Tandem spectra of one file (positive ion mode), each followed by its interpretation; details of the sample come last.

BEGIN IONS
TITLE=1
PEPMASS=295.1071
96.0134 82
100.9590 56
103.9831 65
105.0329 999 C7H5O+ loss of C10H10N2O2
106.0362 223
107.0333 70
116.0578 76
117.0549 87 C5H9O3+ loss of C12H6N2
118.0648 85 C8H8N+ loss of C9H7NO3
128.0491 153 C9H6N+ loss of C8H9NO3
129.0443 65 C8H5N2+ loss of C9H10O3
138.0127 51
146.0627 177
147.0627 68
186.0656 90
191.1029 97
193.0863 82
201.0884 82
202.0605 68
204.0794 75 C15H10N+ loss of C2H5NO3
205.0934 75
206.0926 54
207.0648 56
208.0799 49
213.0474 56
217.0402 53
219.0681 65
219.0946 76 C15H11N2+ loss of C2H4O3
221.1085 78 C15H13N2+ loss of C2H2O3
222.0891 51
233.0748 48
234.1273 61
255.0685 70
257.0367 63
260.0995 70
277.0967 133 C17H13N2O2+ loss of H2O
END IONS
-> [M+H]+ of C17H14N2O3; a weak lead is N#CC1C(O)C(O)c2ccccc2N1C(=O)c1ccccc1 or something close to it. Observed at 252 s.
Possible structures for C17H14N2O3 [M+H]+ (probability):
N#CC1C(O)C(O)c2ccccc2N1C(=O)c1ccccc1 0.43
something else 0.57

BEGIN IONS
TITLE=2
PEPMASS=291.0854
104.9046 103
105.0350 92 C7H5O+ loss of C8H10O5
115.0523 168
116.0600 168
128.0618 155
133.0635 110 C9H9O+ loss of C6H6O5
139.0548 177 C11H7+ loss of C4H8O6
145.0710 90
147.0482 106
153.0726 204
155.0465 118
156.0613 93
158.0672 88
160.0780 90
166.0408 125
167.0492 172 C12H7O+ loss of C3H8O5
170.9384 88
183.0468 166
184.0503 306
185.0569 185
187.0348 95
195.0446 179 C13H7O2+ loss of C2H8O4
199.0765 771 C13H11O2+ loss of C2H4O4
201.0518 90
203.0704 211 C12H11O3+ loss of C3H4O3
204.0735 103
211.0824 97
212.0450 183
227.0705 999 C14H11O3+ loss of CH2O2 + H2O
227.1093 97
228.0761 138
233.8960 114
245.0824 330 C14H13O4+ loss of CH2O2
255.0636 656 C15H11O4+ loss of 2 H2O
258.0492 241
273.0728 134
END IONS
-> C15H15O6+; most likely C15H14O6 as [M+H]+. No structure assigned. Observed at 255 s.
Possible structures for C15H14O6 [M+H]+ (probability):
Dehydroaltenuene A, COc1cc(O)c2c(c1)C1=CC(=O)C(O)CC1(C)OC2=O 0.14
CC1=CC(=O)c2c(O)c3c(c(O)c2C1=O)CC(O)CC3O 0.04
something else 0.82

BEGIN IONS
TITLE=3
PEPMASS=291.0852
115.0519 112
128.0633 418
139.0540 142 C11H7+ loss of C4H8O6
140.0544 120
141.0670 119
149.1871 76
156.0566 177
157.0603 161
158.0708 74
166.0412 114
167.0467 100
168.0543 205
169.0640 89 C12H9O+ loss of C3H6O5
170.0363 122
181.0651 69 C13H9O+ loss of C2H6O5
184.0507 470
185.0577 214
187.0412 73 C11H7O3+ loss of C4H8O3
194.9576 87
199.0762 999 C13H11O2+ loss of C2H4O4
200.0793 164
200.1243 68
202.0491 69
203.0678 118
211.0457 76
212.0431 219
213.0531 96 C13H9O3+ loss of C2H6O3
217.0822 99
218.0970 114
227.0691 377 C14H11O3+ loss of CH2O2 + H2O
228.0741 93
231.0635 112 C13H11O4+ loss of C2H4O2
255.0669 296 C15H11O4+ loss of 2 H2O
257.0834 70
258.0482 100
273.0726 114
END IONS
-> C15H15O6+; most likely C15H14O6 as [M+H]+. No structure assigned. Observed at 256 s.

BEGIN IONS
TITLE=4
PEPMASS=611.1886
141.0928 226 C8H13O2+
146.0576 171
165.8017 50
217.0636 171
219.1918 90
293.1209 186
314.0605 191
317.0907 999
318.0958 387
318.3003 226
319.0962 186
319.1496 186
319.8291 60
320.0106 141
320.0605 70
324.0537 211
337.0732 166
361.8074 216
377.4610 146
393.1303 65
393.2210 60
393.4105 105
393.8133 70
413.1337 151
479.8555 110
485.0052 226
513.0443 156
545.1191 100
546.6956 216
573.0761 75
573.1143 171
578.1521 166
588.9507 216
600.6683 181
609.3284 176
609.3713 161
END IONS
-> [2M+Na]+ of C17H14N2O3; a weak lead is N#CC1C(O)C(O)c2ccccc2N1C(=O)c1ccccc1 or something close to it. This ion alone may not settle the call. Observed at 257 s.

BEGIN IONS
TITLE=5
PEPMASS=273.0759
112.9548 140
116.0601 304
128.0612 242
129.0692 261 C10H9+ loss of C5H4O5
131.0417 173
133.0627 248
139.0556 307 C11H7+ loss of C4H6O5
141.0720 147 C11H9+ loss of C4H4O5
142.0401 153
148.0537 144
153.0669 150
156.0567 261
161.0591 147 C10H9O2+ loss of C5H4O3
161.9671 147
166.0451 153
167.0522 235
170.0392 284
171.0798 153 C12H11O+ loss of C3H2O4
173.0684 140
174.0620 147
180.9297 157
184.0508 999
187.0375 264 C11H7O3+ loss of C4H6O2
187.0662 157
198.9352 170
199.0749 891 C13H11O2+ loss of C2H2O3
200.0493 150
200.0829 287
212.0442 147
216.9523 147
217.0878 166 C13H13O3+ loss of C2O2
227.0691 666 C14H11O3+ loss of CH2O2
228.0694 219
255.0635 242 C15H11O4+ loss of H2O
256.0710 140
258.0526 144
END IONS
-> C15H13O5+; most likely C15H12O5 as [M+H]+. No structure assigned. Observed at 259 s.

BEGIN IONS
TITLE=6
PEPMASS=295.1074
104.9984 120
105.0339 999 C7H5O+ loss of C10H10N2O2
106.0349 130
110.0713 113
118.0692 113
121.0660 115 C8H9O+ loss of C9H6N2O2
128.0537 113
129.0511 101
130.0718 106
141.0561 88 C7H9O3+ loss of C10H6N2
146.0561 147
147.0691 106
153.0677 125 C7H9N2O2+ loss of C10H6O
173.0868 96
183.0428 83 C12H7O2+ loss of C5H8N2O
184.0541 101
187.0580 135
190.9517 103
197.0671 103
204.0793 115
205.0821 120
206.1006 91
207.0965 101
212.0436 96
221.1115 125
229.0804 123
234.0779 118
243.0518 101
246.0835 83
247.0430 115
247.0878 103 C16H11N2O+ loss of CH4O2
255.0655 96
257.0699 88
260.0997 83
277.0856 110
278.0870 108
END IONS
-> [M+H]+ of C17H14N2O3; a weak lead is N#CC1C(O)C(O)c2ccccc2N1C(=O)c1ccccc1 or something close to it. A better scan would help confirm this. Observed at 259 s.
Possible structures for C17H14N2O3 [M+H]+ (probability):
N#CC1C(O)C(O)c2ccccc2N1C(=O)c1ccccc1 0.35
something else 0.65

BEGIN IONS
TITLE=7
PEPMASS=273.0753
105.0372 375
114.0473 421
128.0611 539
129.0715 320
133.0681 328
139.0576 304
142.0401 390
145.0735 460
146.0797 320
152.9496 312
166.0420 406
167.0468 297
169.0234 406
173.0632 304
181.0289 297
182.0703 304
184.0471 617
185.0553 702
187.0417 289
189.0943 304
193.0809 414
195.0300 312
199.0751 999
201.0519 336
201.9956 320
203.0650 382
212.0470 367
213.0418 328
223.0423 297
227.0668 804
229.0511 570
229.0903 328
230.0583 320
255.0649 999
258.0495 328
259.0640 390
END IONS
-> C15H13O5+; most likely C15H12O5 as [M+H]+. No structure assigned. Some main peaks are unassigned, so the spectrum may be mixed. Observed at 261 s.

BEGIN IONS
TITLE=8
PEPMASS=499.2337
105.0697 211 C8H9+
121.0791 292
123.1244 192
126.8559 242
130.0661 279 C9H8N+
131.0666 279
131.0826 316 C5H11N2O2+
132.0808 999 C9H10N+
133.0813 310
146.0622 292 C9H8NO+
147.0578 273
149.0339 174 C7H5N2O2+
156.0417 217 C5H6N3O3+
159.0889 391 C5H11N4O2+
174.0546 739 C10H8NO2+
174.0922 242 C11H12NO+
175.0535 236
187.0898 509
188.0845 348
189.0859 242 C7H13N2O4+
202.0576 180
261.1084 261
273.1437 230
276.8601 279
286.9923 248
305.0297 118
305.1305 230
305.8297 105
322.1629 180 C24H20N+ loss of C5H11N3O4
326.0273 217
331.0490 316
351.1578 242
375.0403 267
378.1418 149 C21H20N3O4+ loss of C8H11N
408.9652 248
461.2781 143
END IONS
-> Tentative composition C29H31N4O4+. Observed at 268 s.

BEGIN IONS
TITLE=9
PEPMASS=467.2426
98.0821 99
105.0698 82 C8H9+
108.0406 76
114.8624 75
115.0545 155 C9H7+
117.0571 84
122.0909 69 C3H12N3O2+
130.0663 680 C9H8N+
131.0692 95
132.0807 992 C9H10N+
133.0862 153
134.0826 82
141.9168 91
142.0591 84
159.0925 999 C10H11N2+
160.0763 91 C10H10NO+
160.0943 73
163.1014 93
165.0568 80
169.0829 71
174.0938 78 C11H12NO+
175.1142 97 C12H15O+
187.0872 613 C11H11N2O+
188.0889 78
193.0422 88
197.0057 75
202.9500 69
204.9795 88
217.0952 140 C12H13N2O2+
273.1424 145 C19H17N2+ loss of C10H14N2O2
274.1331 86 C18H16N3+ loss of C11H15NO2
292.1610 82
308.1713 84
310.1753 75
END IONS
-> [M+H]+ of C29H30N4O2; a weak lead is Cc1ccc(NC(=O)C(Cc2c[nH]c3ccccc23)NC(=O)C2Cc3ccccc3CN2)c(C)c1 or something close to it. Likely class: Carboxylic acids and derivatives. Observed at 272 s.

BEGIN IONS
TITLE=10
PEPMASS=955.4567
188.1076 118 C12H14NO+
236.1541 128
308.1702 128
330.1665 86
341.1566 102
343.9009 201
364.1968 156
381.7737 96
389.2219 93
423.7686 89
438.7469 77
454.0532 80
464.7864 115
471.2321 137
487.8767 96
489.2326 999
489.2955 64
489.7205 67
490.2257 150
491.2147 112
493.2275 70
498.1648 64
506.1930 109
538.1578 144
538.4349 156
568.2225 109
573.1960 115
606.0763 134
613.0048 99
629.7839 124
632.6141 115
649.9316 137
695.6441 77
855.9855 131
870.8987 112
922.0956 109
END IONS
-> [2M+Na]+ of C29H30N4O2; a weak lead is Cc1cc(C)cc(NC(=O)C(Cc2c[nH]c3ccccc23)NC(=O)C2Cc3ccccc3CN2)c1 or something close to it. This ion alone may not settle the call. Observed at 274 s.

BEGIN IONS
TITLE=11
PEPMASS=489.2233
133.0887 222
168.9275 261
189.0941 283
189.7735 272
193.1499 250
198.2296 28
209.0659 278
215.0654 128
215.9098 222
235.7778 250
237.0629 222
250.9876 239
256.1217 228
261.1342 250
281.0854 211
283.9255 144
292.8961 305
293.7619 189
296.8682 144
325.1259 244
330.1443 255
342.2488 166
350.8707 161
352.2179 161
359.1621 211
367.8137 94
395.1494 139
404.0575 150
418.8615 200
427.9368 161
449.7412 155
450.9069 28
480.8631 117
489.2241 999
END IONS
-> Tentative composition C29H30N4NaO2+. This ion alone may not settle the call. Some main peaks are unassigned, so the spectrum may be mixed. Observed at 275 s.

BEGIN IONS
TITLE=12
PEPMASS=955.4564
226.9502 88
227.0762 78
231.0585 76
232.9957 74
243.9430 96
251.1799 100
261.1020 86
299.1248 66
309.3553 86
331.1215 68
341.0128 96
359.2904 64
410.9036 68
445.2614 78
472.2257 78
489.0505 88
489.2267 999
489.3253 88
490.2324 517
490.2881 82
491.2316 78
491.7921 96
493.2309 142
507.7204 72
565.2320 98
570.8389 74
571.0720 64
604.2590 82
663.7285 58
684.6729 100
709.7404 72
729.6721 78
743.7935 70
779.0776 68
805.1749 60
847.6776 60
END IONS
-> C58H60N8NaO4+; most likely C29H30N4O2 as [2M+Na]+. No structure assigned. Likely class: Carboxylic acids and derivatives. This ion alone may not settle the call. Observed at 275 s.

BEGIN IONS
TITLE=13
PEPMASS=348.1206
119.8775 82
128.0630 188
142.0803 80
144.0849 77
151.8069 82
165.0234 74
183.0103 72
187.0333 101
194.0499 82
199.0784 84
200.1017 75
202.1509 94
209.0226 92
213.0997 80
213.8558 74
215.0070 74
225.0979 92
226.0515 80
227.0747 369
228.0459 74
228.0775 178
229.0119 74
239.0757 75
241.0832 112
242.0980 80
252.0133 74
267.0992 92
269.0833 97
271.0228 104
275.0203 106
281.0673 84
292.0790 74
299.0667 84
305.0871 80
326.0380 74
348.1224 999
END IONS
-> Tentative composition C19H19NNaO4+. This ion alone may not settle the call. Observed at 288 s.

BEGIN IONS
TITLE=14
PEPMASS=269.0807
95.9920 72
105.0330 78 C7H5O+ loss of C9H8O3
115.0570 146
117.0697 71 C9H9+ loss of C7H4O4
127.0530 148 C10H7+ loss of C6H6O4
127.9635 68
128.0620 799
129.0691 178 C10H9+ loss of C6H4O4
140.0591 121
141.0694 110 C11H9+ loss of C5H4O4
142.0777 160
143.0857 267
144.0920 76
146.0675 78
147.0506 75
152.0649 105
153.0680 314
154.0756 248
155.0606 103
155.0818 204
156.0584 110
170.0734 80
171.0798 201 C12H11O+ loss of C4H2O3
172.0617 72
172.0908 68
181.0615 103
185.0975 76 C13H13O+ loss of C3O3
199.0759 669 C13H11O2+ loss of C3H2O2
200.0791 224
213.0930 101 C14H13O2+ loss of C2O2
221.9379 84
227.0724 999 C14H11O3+ loss of C2H2O
227.1110 74
228.0786 229
241.0859 236 C15H13O3+ loss of CO
242.0915 84
END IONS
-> Tentative composition C16H13O4+. Observed at 289 s.
Possible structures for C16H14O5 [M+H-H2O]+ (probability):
Cc1coc2cc3oc(=O)c(CCC(=O)O)c(C)c3cc12 0.30
something else 0.70

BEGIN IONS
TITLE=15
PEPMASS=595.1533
109.0711 148
109.1023 119 C8H13+
138.8159 148
196.0095 203
242.0752 58
253.0128 100
275.2200 116
289.0934 100
297.2003 148
302.1410 119
303.0793 90
309.0757 999
309.3834 42
310.0862 122
312.7533 64
330.1154 93
335.0190 84
347.8796 113
348.1205 577
348.6634 64
349.1361 132
351.1466 87
351.8929 39
354.2715 42
354.8787 110
372.1858 158
376.1435 129
388.0443 29
403.0699 61 C19H15O10+ loss of C13H13Na
463.4437 39
494.5413 74
501.0201 68
513.0983 116
531.0931 74
548.3348 116
560.8304 116
END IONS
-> Tentative composition C32H28NaO10+. A better scan would help confirm this. Observed at 290 s.
Possible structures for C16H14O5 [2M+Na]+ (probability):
Heraclenin, CC1(C)OC1COc1c2occc2cc2ccc(=O)oc12 0.16
HY-N3480, C=C(C)C(O)COc1c2occc2cc2ccc(=O)oc12 0.09
Pabulenol, C=C(C)C(O)COc1c2ccoc2cc2oc(=O)ccc12 0.03
something else 0.72

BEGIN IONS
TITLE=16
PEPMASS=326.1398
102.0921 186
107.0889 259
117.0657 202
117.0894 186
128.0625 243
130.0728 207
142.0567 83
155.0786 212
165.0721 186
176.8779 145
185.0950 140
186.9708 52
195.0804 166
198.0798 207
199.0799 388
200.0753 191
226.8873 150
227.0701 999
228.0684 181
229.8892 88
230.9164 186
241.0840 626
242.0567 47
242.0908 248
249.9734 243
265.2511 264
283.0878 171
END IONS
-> Likely Cc1coc2cc3oc(=O)c(CCC(=O)NC4CC4)c(C)c3cc12 or a close isomer (C19H19NO4, [M+H]+). Some main peaks are unassigned, so the spectrum may be mixed. Observed at 298 s.

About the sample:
MS platform: maXis
Study design: Spectral library of NIH Natural Product Library compounds, each acquired as a single pure compound at 10 µM in methanol by LC-MS/MS. There is no biological comparison; the runs serve as reference spectra.
Method: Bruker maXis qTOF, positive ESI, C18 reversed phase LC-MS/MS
Run type: standard
Material: natural product library compound MLS000728598
Dataset: NIH Natural Products Library
